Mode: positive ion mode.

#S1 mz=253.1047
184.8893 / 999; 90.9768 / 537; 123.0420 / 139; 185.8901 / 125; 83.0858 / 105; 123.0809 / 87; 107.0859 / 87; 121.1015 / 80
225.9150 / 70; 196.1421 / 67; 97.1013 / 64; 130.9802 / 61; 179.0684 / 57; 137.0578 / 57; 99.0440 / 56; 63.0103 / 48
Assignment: Tentative composition C11H18NaO5+. This spectrum alone may not be enough to confirm it. Some main peaks are unassigned, so the spectrum may be mixed. tR 307 s.

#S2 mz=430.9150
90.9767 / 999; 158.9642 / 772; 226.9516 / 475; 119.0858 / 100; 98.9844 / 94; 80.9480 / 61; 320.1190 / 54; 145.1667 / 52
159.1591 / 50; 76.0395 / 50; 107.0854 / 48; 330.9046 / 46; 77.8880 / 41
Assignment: Reads as salt cluster ion (C6H6O12Na7+). tR 313 s.

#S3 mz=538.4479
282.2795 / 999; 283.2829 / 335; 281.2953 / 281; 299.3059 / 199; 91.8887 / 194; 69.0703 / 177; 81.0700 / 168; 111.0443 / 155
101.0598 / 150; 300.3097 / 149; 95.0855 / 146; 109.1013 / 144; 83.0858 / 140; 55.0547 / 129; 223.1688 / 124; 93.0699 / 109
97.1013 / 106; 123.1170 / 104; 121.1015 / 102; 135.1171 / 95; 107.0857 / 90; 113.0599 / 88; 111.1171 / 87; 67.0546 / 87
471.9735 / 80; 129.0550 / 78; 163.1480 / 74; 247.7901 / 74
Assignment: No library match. Formula: undetermined. Low-mass fragments fit 163.1480 C12H19+, 135.1171 C10H15+, 129.0550 C6H9O3+, 123.1170 C9H15+, 121.1015 C9H13+, 113.0599 C6H9O2+, 111.1171 C8H15+, 111.0443 C6H7O2+, 109.1013 C8H13+, 107.0857 C8H11+, 101.0598 C5H9O2+, 97.1013 C7H13+, 95.0855 C7H11+, 93.0699 C7H9+, 83.0858 C6H11+, 81.0700 C6H9+, 69.0703 C5H9+, 67.0546 C5H7+, 55.0547 C4H7+. tR 445 s.

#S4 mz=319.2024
194.1182 / 999 <C11H16NO2+>; 184.8892 / 160; 195.1214 / 129
Assignment: Tentative composition C18H27N2O3+. A better scan would help confirm this. tR 244 s.
Possible structures for C18H26N2O3 [M+H]+ (probability): COc1cc2c(cc1OC)CN(C(=O)NC1CCCCC1)CC2 (0.27); none of these (0.73)

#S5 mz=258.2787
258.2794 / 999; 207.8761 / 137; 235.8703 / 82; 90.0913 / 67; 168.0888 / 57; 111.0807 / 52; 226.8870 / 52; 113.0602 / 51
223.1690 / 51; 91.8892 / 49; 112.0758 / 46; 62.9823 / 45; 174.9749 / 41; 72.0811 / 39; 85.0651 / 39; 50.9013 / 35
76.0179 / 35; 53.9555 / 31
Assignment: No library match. Formula: undetermined. Low-mass fragments fit 90.0913 C4H12NO+, 72.0811 C4H10N+. tR 270 s.

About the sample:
Organism: Homo sapiens
Mass spectrometer: Q Exactive
Study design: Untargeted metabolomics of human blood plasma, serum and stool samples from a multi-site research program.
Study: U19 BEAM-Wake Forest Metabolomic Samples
Keywords: Serum, Plasma, Fecal
